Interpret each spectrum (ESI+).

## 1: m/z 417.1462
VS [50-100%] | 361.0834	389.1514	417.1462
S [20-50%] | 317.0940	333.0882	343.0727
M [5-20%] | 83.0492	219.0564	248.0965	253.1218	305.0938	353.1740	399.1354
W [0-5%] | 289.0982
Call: Candidate ion formulas, none certain: C22H26O6P+ (93% of fragment height); C23H26ClO5+ (93% of fragment height). If C22H26O6P+: main product ions: 399.1354 C22H24O5P+, 389.1514 C21H26O5P+, 361.0834 C18H18O6P+, 343.0727 C18H16O5P+, 333.0882 C17H18O5P+, 317.0940 C17H18O4P+, 305.0938 C16H18O4P+, 289.0982 C16H18O3P+, 253.1218 C17H17O2+, 83.0492 C5H7O+. Mass differences fit CO to 389.1514, C4H8 to 361.0834. RT 643 s.

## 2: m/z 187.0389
VS [50-100%] | 187.0388 [C11H7O3+ precursor]
M [5-20%] | 84.9597	131.0492 [C9H7O+ (loss of C2O2)]	159.0442 [C10H7O2+ (loss of CO)]	177.0181
W [0-5%] | 102.9700	115.0536 [C9H7+ (loss of C2O3)]	116.0021	134.0117	143.0490 [C10H7O+ (loss of CO2)]	162.0057
Call: Likely formula C11H6O3 ([M+H]+, ion C11H7O3+). (p = 0.85). RT 649 s.
Structure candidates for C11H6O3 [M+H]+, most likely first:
  angelicin, O=c1ccc2ccc3occc3c2o1 (0.27)
  Pseudoisopsoralen, O=c1ccc2ccc3ccoc3c2o1 (0.07)
  pyrano[3,2-b][1]benzofuran-2-one, O=c1ccc2oc3ccccc3c2o1 (0.05)
  Psoralen, O=c1ccc2cc3ccoc3cc2o1 (0.05)
  none of these (0.56)

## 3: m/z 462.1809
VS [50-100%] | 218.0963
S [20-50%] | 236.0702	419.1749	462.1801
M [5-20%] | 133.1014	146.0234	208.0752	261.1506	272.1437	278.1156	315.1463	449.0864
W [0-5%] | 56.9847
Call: Mass differences fit HNCO to 419.1749. Fragments with one fitting formula: 133.1014 C10H13+. RT 662 s.

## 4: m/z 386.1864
VS [50-100%] | 275.1175 [C18H15N2O+]	386.1859 [C24H24N3O2+ precursor]
S [20-50%] | 257.1070 [C18H13N2+]	303.1127 [C19H15N2O2+ (loss of C5H9N)]
M [5-20%] | 85.0649 [C5H9O+]
W [0-5%] | 284.1171 [C19H14N3+]	368.1777
Call: Tentatively Cc1ccc(-c2[nH]c(C(=O)NCC3CCCO3)cc3c4ccccc4nc2-3)cc1 or a related isomer (C24H23N3O2, [M+H]+). (p = 0.52). RT 665 s.
Structure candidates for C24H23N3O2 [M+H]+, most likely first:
  Cc1ccc(-c2[nH]c(C(=O)NCC3CCCO3)cc3c4ccccc4nc2-3)cc1 (0.36)
  Cc1ccccc1-c1nc(C(=O)NCC2CCCO2)cc2c1[nH]c1ccccc12 (0.09)
  none of these (0.55)

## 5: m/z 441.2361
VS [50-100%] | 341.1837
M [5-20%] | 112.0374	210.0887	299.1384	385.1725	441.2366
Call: Candidate ion formulas, none certain: C23H34N2NaO5+ (74% of fragment height). Mass differences fit C4H8 to 385.1725. RT 666 s.

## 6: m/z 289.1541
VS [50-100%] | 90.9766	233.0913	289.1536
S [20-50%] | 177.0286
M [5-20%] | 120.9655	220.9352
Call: Tentative composition C12H27NaO4P+. RT 670 s.

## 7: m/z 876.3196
VS [50-100%] | 308.0889 [C16H15NNaO4+]
S [20-50%] | 105.0334 [C7H5O+]
M [5-20%] | 105.0697 [C8H9+]	121.0650 [C8H9O+]	133.0646 [C9H9O+]	144.0417 [C7H7NNaO+]	237.1260	281.1534 [C19H21O2+]	327.1581 [C20H23O4+]	409.1624 [C22H26NaO6+]	531.1989 [C29H32NaO8+]
W [0-5%] | 95.0493 [C6H7O+]	133.1015 [C10H13+]	149.0963 [C10H13O+]
Call: Tentatively Paclitaxel, CC(=O)OC1C(=O)C2(C)C(O)CC3OCC3(OC(C)=O)C2C(OC(=O)c2ccccc2)C2(O)CC(OC(=O)C(O)C(NC(=O)c3ccccc3)c3ccccc3)C(C)=C1C2(C)C (C47H51NO14, [M+Na]+). (p = 0.54). RT 675 s.
Structure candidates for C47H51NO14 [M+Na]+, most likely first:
  Paclitaxel, CC(=O)OC1C(=O)C2(C)C(O)CC3OCC3(OC(C)=O)C2C(OC(=O)c2ccccc2)C2(O)CC(OC(=O)C(O)C(NC(=O)c3ccccc3)c3ccccc3)C(C)=C1C2(C)C (0.54)
  CC(=O)OC1C(=O)C2(C)C(O)CC3OCC3(OC(=O)c3ccccc3)C2C(OC(C)=O)C2(O)CC(OC(=O)C(O)C(NC(=O)c3ccccc3)c3ccccc3)C(C)=C1C2(C)C (0.05)
  CC(=O)OC1C(=O)C2(C)C(O)CC(OC(C)=O)C3(CO3)C2C(OC(=O)c2ccccc2)C2(O)CC(OC(=O)C(O)C(NC(=O)c3ccccc3)c3ccccc3)C(C)=C1C2(C)C (0.04)
  none of these (0.37)

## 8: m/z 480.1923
VS [50-100%] | 218.0964 [C16H12N+]
S [20-50%] | 133.1013 [C10H13+]	248.1427 [C18H18N+]	462.1806 [C29H24N3O3+ (loss of H2O)]
M [5-20%] | 84.9691	130.0649 [C9H8N+]	146.0230	236.0715	252.0767 [C14H10N3O2+]	260.1434 [C19H18N+]	272.1447	315.1489 [C21H19N2O+]	360.0965	419.1727
Call: Likely formula C29H25N3O4 ([M+H]+, ion C29H26N3O4+). (p = 0.76). RT 677 s.
Structure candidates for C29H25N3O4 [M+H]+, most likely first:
  CC(C)c1ccc(C2c3[nH]c4ccccc4c3CC3C(=O)N(c4ccc(C(=O)O)cc4)C(=O)N32)cc1 (0.30)
  CC(C)c1ccc(C2c3[nH]c4ccccc4c3CC3C(=O)N(c4ccccc4C(=O)O)C(=O)N32)cc1 (0.26)
  none of these (0.44)

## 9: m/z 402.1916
VS [50-100%] | 402.1908 [C22H28NO6+ precursor]
S [20-50%] | 342.1701 [C20H24NO4+ (loss of C2H4O2)]
M [5-20%] | 212.0706 [C13H10NO2+]	230.0810 [C13H12NO3+]	272.0910 [C15H14NO4+]	282.1496 [C18H20NO2+]	283.1571 [C18H21NO2+•]	284.1643 [C18H22NO2+]	300.1596 [C18H22NO3+]	332.1137
W [0-5%] | 61.9618	291.1115	301.3545	328.1536 [C19H22NO4+ (loss of C3H6O2)]
Call: Tentative composition C22H28NO6+. (p = 0.70). RT 679 s.
Structure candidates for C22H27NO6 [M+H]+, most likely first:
  CCC(C)C=C(C)C=Cc1cc2c(cn1)C(=O)C(C)(OC(C)=O)C2(O)C(=O)OC (0.11)
  CCC(C)C=C(C)C=Cc1cc2c(cn1)C(=O)C(C)(O)C2(OC(C)=O)C(=O)OC (in silico) (0.03)
  COc1ccc2c3c1OC1C(OC(C)=O)CCC4(OC(C)=O)C(C2)N(C)CCC314 (0.03)
  none of these (0.83)

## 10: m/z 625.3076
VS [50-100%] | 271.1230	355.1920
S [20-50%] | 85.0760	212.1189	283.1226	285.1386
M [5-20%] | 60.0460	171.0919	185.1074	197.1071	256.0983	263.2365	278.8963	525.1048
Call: Fragments with one fitting formula: 171.0919 C11H11N2+, 85.0760 C4H9N2+. RT 680 s.

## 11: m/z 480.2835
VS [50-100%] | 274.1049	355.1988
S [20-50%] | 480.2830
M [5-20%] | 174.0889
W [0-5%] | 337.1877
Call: Candidate ion formulas, none certain: C26H39N3NaO4+ (70% of fragment height). RT 683 s.

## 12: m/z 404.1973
VS [50-100%] | 321.1230 [C19H17N2O3+ (loss of C5H9N)]	404.1969 [C24H26N3O3+ precursor]
S [20-50%] | 303.1123 [C19H15N2O2+]	349.1178
M [5-20%] | 155.0601 [C10H7N2+]	207.2632	288.0884	305.9150	330.1240 [C20H16N3O2+ (loss of C4H10O)]
W [0-5%] | 90.9219	246.1042
Call: Tentative composition C24H26N3O3+. (p = 0.60). RT 687 s.
Structure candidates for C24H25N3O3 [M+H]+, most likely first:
  CCCCNC(=O)c1cc2c([nH]c3ccccc32)c(-c2ccc(OC)cc2OC)n1 (0.16)
  CCCCNC(=O)c1cc2c([nH]c3ccccc32)c(-c2cc(OC)ccc2OC)n1 (0.06)
  CCC(C)NC(=O)c1cc2c([nH]c3ccccc32)c(-c2cc(OC)ccc2OC)n1 (0.03)
  COc1ccc(OC)c(-c2nc(C(=O)NCC(C)C)cc3c2[nH]c2ccccc23)c1 (0.03)
  none of these (0.72)

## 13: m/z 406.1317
VS [50-100%] | 295.0630 [C17H12ClN2O+]	406.1313 [C23H21ClN3O2+ precursor]
S [20-50%] | 323.0579 [C18H12ClN2O2+ (loss of C5H9N)]
M [5-20%] | 85.0648 [C5H9O+]	242.0833	277.0523 [C17H10ClN2+]	304.0632 [C18H11ClN3+]
W [0-5%] | 67.0545	388.1208 [C23H19ClN3O+ (loss of H2O)]
Call: Tentatively O=C(NCC1CCCO1)c1cc2c([nH]c3ccccc32)c(-c2cccc(Cl)c2)n1 (C23H20ClN3O2, [M+H]+). (p = 0.61). RT 688 s.
Structure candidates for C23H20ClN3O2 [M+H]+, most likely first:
  O=C(NCC1CCCO1)c1cc2c([nH]c3ccccc32)c(-c2cccc(Cl)c2)n1 (0.61)
  O=C(NCC1CCCO1)c1cc2c([nH]c3ccccc32)c(-c2ccccc2Cl)n1 (0.18)
  none of these (0.21)

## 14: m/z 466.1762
VS [50-100%] | 105.0699 [C8H9+]	218.0962 [C16H12N+]	434.1493 [C27H20N3O3+ (loss of CH4O)]
S [20-50%] | 146.0239	220.1126 [C16H14N+]	222.0916 [C15H12NO+]	232.1121 [C17H14N+]	250.0871	391.1446 [C26H19N2O2+ (loss of C2H5NO2)]
M [5-20%] | 233.1201 [C17H15N+•]	244.1121 [C18H14N+]	272.1070 [C19H14NO+]	287.1205	406.1540 [C26H20N3O2+ (loss of C2H4O2)]
Call: Tentatively COC(=O)c1ccccc1N1C(=O)C2Cc3c([nH]c4ccccc34)C(c3ccc(C)cc3)N2C1=O or a related isomer (C28H23N3O4, [M+H]+). (p = 0.50). RT 694 s.

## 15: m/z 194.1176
VS [50-100%] | 135.0439 [C8H7O2+ (loss of C3H9N)]	194.1173 [C11H16NO2+ precursor]
S [20-50%] | 58.0655 [C3H8N+]
W [0-5%] | 107.0491 [C7H7O+ (loss of C4H9NO)]
Call: Tentatively (4-carboxyphenyl)methyl-trimethylazanium, C[N+](C)(C)Cc1ccc(C(=O)O)cc1 or a related isomer (C11H16NO2, [M]+). (p = 0.52). RT 695 s.
Structure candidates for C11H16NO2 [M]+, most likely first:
  (4-carboxyphenyl)methyl-trimethylazanium, C[N+](C)(C)Cc1ccc(C(=O)O)cc1 (0.39)
  (3-carboxyphenyl)methyl-trimethylazanium, C[N+](C)(C)Cc1cccc(C(=O)O)c1 (0.06)
  none of these (0.55)

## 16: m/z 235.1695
VS [50-100%] | 235.1692 [C15H23O2+ precursor]
S [20-50%] | 179.1066 [C11H15O2+ from *c1cc(C=O)cc(C(C)(C)C)c1O]
M [5-20%] | 57.0703 [C4H9+ from *C(C)(C)C]
W [0-5%] | 123.0442 [C7H7O2+]
Call: [M+H]+ of C15H22O2, probably 3,5-Ditert-butyl-4-hydroxybenzaldehyde, CC(C)(C)c1cc(C=O)cc(C(C)(C)C)c1O. (p = 0.88). RT 700 s.
Structure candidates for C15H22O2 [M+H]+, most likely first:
  3,5-Ditert-butyl-4-hydroxybenzaldehyde, CC(C)(C)c1cc(C=O)cc(C(C)(C)C)c1O (0.88)
  3,5-Di-tert-butylsalicylaldehyde, CC(C)(C)c1cc(C=O)c(O)c(C(C)(C)C)c1 (0.06)
  none of these (0.06)

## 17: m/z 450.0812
VS [50-100%] | 339.0126 [C17H12BrN2O+]	450.0808 [C23H21BrN3O2+ precursor]
S [20-50%] | 242.0837 [C17H10N2+•]	367.0075 [C18H12BrN2O2+ (loss of C5H9N)]
M [5-20%] | 67.0545 [C5H7+]	85.0649 [C5H9O+ from *CC1CCCO1]	348.0129 [C18H11BrN3+]
W [0-5%] | 432.0701
Call: [M+H]+ of C23H20BrN3O2, probably O=C(NCC1CCCO1)c1cc2c([nH]c3ccccc32)c(-c2cccc(Br)c2)n1. (p = 0.80). RT 705 s.
Structure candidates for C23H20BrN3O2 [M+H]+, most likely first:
  O=C(NCC1CCCO1)c1cc2c([nH]c3ccccc32)c(-c2cccc(Br)c2)n1 (0.80)
  none of these (0.20)

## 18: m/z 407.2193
VS [50-100%] | 259.1670 [C15H24NaO2+]	407.2193 [C24H32NaO4+ precursor]
M [5-20%] | 296.0677
W [0-5%] | 92.0695	145.1002 [C11H13+]	259.1400
Call: Likely formula C24H32O4 ([M+Na]+, ion C24H32NaO4+). (p = 0.82). RT 706 s.
Structure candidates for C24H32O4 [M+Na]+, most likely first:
  CC1=CCCC2(C)OC2C(O)C(C(C)C)C(OC(=O)C=Cc2ccccc2)C1 (0.30)
  CC1=CCCC2(C)OC2C(OC(=O)C=Cc2ccccc2)C(C(C)C)C(O)C1 (0.04)
  none of these (0.66)

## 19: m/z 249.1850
VS [50-100%] | 193.1222 [C12H17O2+ from *c1cc(C(C)=O)cc(C(C)(C)C)c1O]	249.1848 [C16H25O2+ precursor]
M [5-20%] | 57.0703 [C4H9+ from *C(C)(C)C]	137.0597 [C8H9O2+]
Call: [M+H]+ of C16H24O2, probably 3',5'-Bis(tert-butyl)-4'-hydroxyacetophenone, CC(=O)c1cc(C(C)(C)C)c(O)c(C(C)(C)C)c1. (p = 0.76). RT 708 s.
Structure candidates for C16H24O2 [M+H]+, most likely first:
  3',5'-Bis(tert-butyl)-4'-hydroxyacetophenone, CC(=O)c1cc(C(C)(C)C)c(O)c(C(C)(C)C)c1 (0.76)
  1-(3,5-ditert-butyl-2-hydroxyphenyl)ethanone, CC(=O)c1cc(C(C)(C)C)cc(C(C)(C)C)c1O (0.03)
  7-tert-butyl-2,2,8-trimethyl-3,4-dihydrochromen-6-ol, Cc1c2c(cc(O)c1C(C)(C)C)CCC(C)(C)O2 (0.03)
  none of these (0.18)

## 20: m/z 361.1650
VS [50-100%] | 263.0549 [C13H11O6+ (loss of C7H14)]	361.1642 [C20H25O6+ precursor]
S [20-50%] | 305.1019 [C16H17O6+ (loss of C4H8)]	319.1171 [C17H19O6+ (loss of C3H6)]
M [5-20%] | 263.0279
W [0-5%] | 105.0452
Call: Tentative composition C20H25O6+. (p = 0.50). RT 720 s.

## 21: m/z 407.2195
VS [50-100%] | 259.1667 [C15H24NaO2+]	407.2193 [C24H32NaO4+ precursor]
S [20-50%] | 351.1134
M [5-20%] | 171.0417 [C9H8NaO2+]	350.1101
W [0-5%] | 159.1169	231.0639
Call: Tentative composition C24H32NaO4+. (p = 0.68). RT 728 s.
Structure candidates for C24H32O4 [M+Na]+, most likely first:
  CC1=CCCC2(C)OC2C(O)C(C(C)C)C(OC(=O)C=Cc2ccccc2)C1 (0.18)
  none of these (0.82)

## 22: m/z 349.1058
VS [50-100%] | 349.1069 [C21H17O5+ precursor]
S [20-50%] | 213.0545 [C13H9O3+]
M [5-20%] | 331.0964 [C21H15O4+ (loss of H2O)]
W [0-5%] | 63.0136	89.0438	135.0432 [C8H7O2+]	159.0440 [C10H7O2+]	187.0743 [C12H11O2+]	303.1011 [C20H15O3+ (loss of CH2O2)]	334.0841
Call: Tentative composition C21H17O5+. (p = 0.68). RT 732 s.

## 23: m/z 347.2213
VS [50-100%] | 167.0702 [C9H11O3+]
M [5-20%] | 69.0702 [C5H9+]	81.0701 [C6H9+]	95.0856 [C7H11+]	123.1166 [C9H15+]	137.1325 [C10H17+]	181.0856 [C10H13O3+]	205.0857 [C12H13O3+]	241.1222	259.1326 [C16H19O3+ (loss of C5H12O)]	273.1476 [C17H21O3+ (loss of C4H10O)]	291.1591 [C17H23O4+ (loss of C4H8)]	329.2110 [C21H29O3+ (loss of H2O)]	347.2202 [C21H31O4+ precursor]
Call: Likely COc1cc(C=CCO)cc(OC)c1OCC=C(C)CCC=C(C)C or a close isomer (C21H30O4, [M+H]+). (p = 0.83). RT 733 s.
Structure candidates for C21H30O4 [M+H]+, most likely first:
  COc1cc(C=CCO)cc(OC)c1OCC=C(C)CCC=C(C)C (0.49)
  none of these (0.51)

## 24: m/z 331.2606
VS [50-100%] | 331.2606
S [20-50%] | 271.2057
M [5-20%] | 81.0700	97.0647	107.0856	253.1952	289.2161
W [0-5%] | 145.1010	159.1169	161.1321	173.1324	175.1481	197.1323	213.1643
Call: Fragments with one fitting formula: 107.0856 C8H11+, 97.0647 C6H9O+, 81.0700 C6H9+. RT 737 s.

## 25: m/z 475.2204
VS [50-100%] | 390.1673 [C22H25NNaO4+ (loss of C4H7NO)]
S [20-50%] | 349.1054 [C19H18NaO5+]	475.2186 [C26H32N2NaO5+ precursor]
W [0-5%] | 233.9609
Call: Tentative composition C26H32N2NaO5+. (p = 0.51). RT 742 s.

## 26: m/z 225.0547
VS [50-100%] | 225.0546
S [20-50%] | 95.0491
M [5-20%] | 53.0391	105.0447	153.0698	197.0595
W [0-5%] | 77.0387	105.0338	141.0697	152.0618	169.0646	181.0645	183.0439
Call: Ion formula C14H9O3+; adduct and structure open. RT 743 s.

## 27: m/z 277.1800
VS [50-100%] | 235.1691 [C15H23O2+ (loss of C2H2O)]	277.1796 [C17H25O3+ precursor]
M [5-20%] | 57.0703 [C4H9+]	179.1065 [C11H15O2+ (loss of C6H10O)]
Call: Tentatively (2,6-ditert-butyl-4-formylphenyl) acetate, CC(=O)Oc1c(C(C)(C)C)cc(C=O)cc1C(C)(C)C or a related isomer (C17H24O3, [M+H]+). (p = 0.51). RT 749 s.
Structure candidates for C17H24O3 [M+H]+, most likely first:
  (2,6-ditert-butyl-4-formylphenyl) acetate, CC(=O)Oc1c(C(C)(C)C)cc(C=O)cc1C(C)(C)C (0.38)
  (2,4-ditert-butyl-6-formylphenyl) acetate, CC(=O)Oc1c(C=O)cc(C(C)(C)C)cc1C(C)(C)C (0.05)
  (3,6-ditert-butyl-2-formylphenyl) acetate, CC(=O)Oc1c(C(C)(C)C)ccc(C(C)(C)C)c1C=O (0.03)
  CC(=O)OC=C1C=C(C(C)(C)C)C(=O)C(C(C)(C)C)=C1 (0.03)
  none of these (0.51)

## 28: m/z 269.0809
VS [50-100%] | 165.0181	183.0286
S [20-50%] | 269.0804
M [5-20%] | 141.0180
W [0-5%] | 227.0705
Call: Tentative composition C16H13O4+. Some main peaks are unassigned, so the spectrum may be mixed. RT 750 s.

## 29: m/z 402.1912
VS [50-100%] | 402.1909 [C22H28NO6+ precursor]
M [5-20%] | 283.1565 [C18H21NO2+•]	284.1650 [C18H22NO2+]	300.1595 [C18H22NO3+]	328.1540 [C19H22NO4+ (loss of C3H6O2)]	342.1690 [C20H24NO4+ (loss of C2H4O2)]
W [0-5%] | 53.0738	66.0667	74.9074	77.1026	89.0238 [C3H5O3+]	233.1407 [C14H19NO2+•]	236.0170	360.1825
Call: Tentative composition C22H28NO6+. (p = 0.70). RT 753 s.
Structure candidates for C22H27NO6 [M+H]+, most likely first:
  CCC(C)C=C(C)C=Cc1cc2c(cn1)C(=O)C(C)(OC(C)=O)C2(O)C(=O)OC (0.10)
  CCC(C)C=C(C)C=Cc1cc2c(cn1)C(=O)C(C)(O)C2(OC(C)=O)C(=O)OC (in silico) (0.03)
  COc1ccc2c3c1OC1C(OC(C)=O)CCC4(OC(C)=O)C(C2)N(C)CCC314 (0.03)
  none of these (0.84)

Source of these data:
MS platform: Q Exactive
Preparation in this study: Natural product library mixture, with and without UV exposure, analysed by LC-MS on a Q Exactive.
Material: natural products mixture
Treatment: no UV (control)
Project: NIH Natural products mixture exposed to UV light
Keywords: Natural Products
